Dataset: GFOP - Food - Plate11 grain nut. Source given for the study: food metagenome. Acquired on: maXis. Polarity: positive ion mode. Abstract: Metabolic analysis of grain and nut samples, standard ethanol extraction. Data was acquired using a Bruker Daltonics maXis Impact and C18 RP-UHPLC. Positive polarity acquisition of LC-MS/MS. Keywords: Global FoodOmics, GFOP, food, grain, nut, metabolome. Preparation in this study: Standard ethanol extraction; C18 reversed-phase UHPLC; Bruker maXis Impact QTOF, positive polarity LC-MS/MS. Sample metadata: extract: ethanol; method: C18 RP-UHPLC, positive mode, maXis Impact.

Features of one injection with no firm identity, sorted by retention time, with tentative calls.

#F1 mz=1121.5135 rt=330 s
127.039(130) C6H7O3+, 145.048(81), 419.329(35), 423.360(69), 424.366(59) C28H49NaO+•, 437.342(95) C30H45O2+,
523.127(95), 539.092(32), 581.381(46), 1121.513(999) precursor
Which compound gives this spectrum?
Tentative composition C54H82NaO23+. This ion alone may not settle the call. Estimated probability 0.81.

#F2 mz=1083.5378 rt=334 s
127.039(977) C6H7O3+, 145.049(388) C6H9O4+, 419.330(540) C30H43O+, 420.333(150), 437.341(999) C30H45O2+, 438.345(306),
455.350(193) C30H47O3+, 581.384(399), 582.388(173), 599.394(229) C36H55O7+
Annotation?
Tentatively CC1=C(O)C(=O)CC(OC2CC(C)(C)CC3C4=CCC5C6(C)CCC(OC7OC(C(=O)O)C(O)C(O)C7OC7OC(CO)C(O)C(O)C7OC7OC(C)C(O)C(O)C7O)C(C)(CO)C6CCC5(C)C4(C)CCC23C=O)O1 or a related isomer (C54H82O22, [M+H]+). Estimated probability 0.52.
Candidates, with the chance of each: 16% CC1=C(O)C(=O)CC(OC2CC(C)(C)CC3C4=CCC5C6(C)CCC(OC7OC(C(=O)O)C(O)C(O)C7OC7OC(CO)C(O)C(O)C7OC7OC(C)C(O)C(O)C7O)C(C)(CO)C6CCC5(C)C4(C)CCC23C=O)O1 as [M+H]+ | 3% CC1OC(OC2C(OC3C(OC4CCC5(C)C(CCC6(C)C5CC=C5C7CC(C)(COC8OC(CO)C(O)C(O)C8O)CC(=O)C7(C)CCC56C)C4(C)CO)OC(C(=O)O)C(O)C3O)OC(CO)C(O)C2O)C(O)C(O)C1O as [M+H-2H2O]+ | 81% not listed

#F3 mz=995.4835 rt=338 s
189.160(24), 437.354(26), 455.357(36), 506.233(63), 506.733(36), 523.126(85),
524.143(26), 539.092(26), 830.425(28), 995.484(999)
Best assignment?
Tentative composition C48H76NaO20+.
